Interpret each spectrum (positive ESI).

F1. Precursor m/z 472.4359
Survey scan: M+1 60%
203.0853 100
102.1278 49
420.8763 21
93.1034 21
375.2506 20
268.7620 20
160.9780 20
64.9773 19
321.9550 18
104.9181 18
Ranked ion formulas (unconfirmed): C28H58NO4+ (score 0.26, explains 30%). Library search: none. Retention 613 s. Energy setting: 21.

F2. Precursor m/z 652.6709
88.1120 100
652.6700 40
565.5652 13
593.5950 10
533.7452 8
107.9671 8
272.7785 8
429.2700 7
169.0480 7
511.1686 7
No confident formula. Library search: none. Retention 614 s. Energy setting: 21.

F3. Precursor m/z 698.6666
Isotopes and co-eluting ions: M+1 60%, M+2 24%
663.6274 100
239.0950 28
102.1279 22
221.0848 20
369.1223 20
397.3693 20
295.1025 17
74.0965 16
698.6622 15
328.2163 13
Ion formula C43H88NO5+; adduct and structure open. Retention 618 s. Energy setting: 21.

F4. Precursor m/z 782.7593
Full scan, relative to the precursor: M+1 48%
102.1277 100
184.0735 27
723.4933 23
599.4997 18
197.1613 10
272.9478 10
Ion formula probably C49H100NO5+. Confidence 0.52. Retention 620 s. Energy setting: 21.

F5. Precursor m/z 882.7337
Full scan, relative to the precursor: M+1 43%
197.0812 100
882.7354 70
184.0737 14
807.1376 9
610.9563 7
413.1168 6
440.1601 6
Ion formula probably C59H96NO4+. Confidence 0.69. Retention 626 s. Energy setting: 21.
Fragment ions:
- 184.0737 C9H12O4+•
- 197.0812 C10H13O4+
- 882.7354 precursor
Structure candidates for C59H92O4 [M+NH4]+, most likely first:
- Ubiquinol, COc1c(O)c(C)c(CC=C(C)CCC=C(C)CCC=C(C)CCC=C(C)CCC=C(C)CCC=C(C)CCC=C(C)CCC=C(C)CCC=C(C)CCC=C(C)C)c(O)c1OC (49%)
- none of these (51%)

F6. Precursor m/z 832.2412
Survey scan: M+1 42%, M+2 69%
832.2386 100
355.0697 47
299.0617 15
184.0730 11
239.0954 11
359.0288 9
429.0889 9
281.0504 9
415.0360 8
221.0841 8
No confident formula. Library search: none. Retention 629 s. Energy setting: 21.

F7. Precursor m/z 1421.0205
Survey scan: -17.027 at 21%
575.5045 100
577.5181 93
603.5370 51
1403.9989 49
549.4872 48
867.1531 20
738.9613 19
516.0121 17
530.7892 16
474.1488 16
Ion formula probably C77H148NO17P2+. Much of the strong signal is not assigned to this ion. Retention 630 s. Energy setting: 21.

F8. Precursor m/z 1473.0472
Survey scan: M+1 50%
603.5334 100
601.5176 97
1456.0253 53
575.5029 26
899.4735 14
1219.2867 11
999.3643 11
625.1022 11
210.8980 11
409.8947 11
Ion formula probably C81H152NO17P2+. Much of the strong signal is not assigned to this ion. Retention 639 s. Energy setting: 21.

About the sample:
Source: Homo sapiens; human cytomegalovirus
Mass spectrometer: Thermo Orbitrap Exploris 240
Run details: time: 72 hours post infection; strain: primary human foreskin fibroblasts (HFF); method: positive mode, reversed phase C18; material: cultured primary fibroblast cells; treatment: HCMV infection with vehicle (water); chromatography: Reversed phase; Phenomenex Kinetex C18 (100 x 2.1mm,2.6um)
Study: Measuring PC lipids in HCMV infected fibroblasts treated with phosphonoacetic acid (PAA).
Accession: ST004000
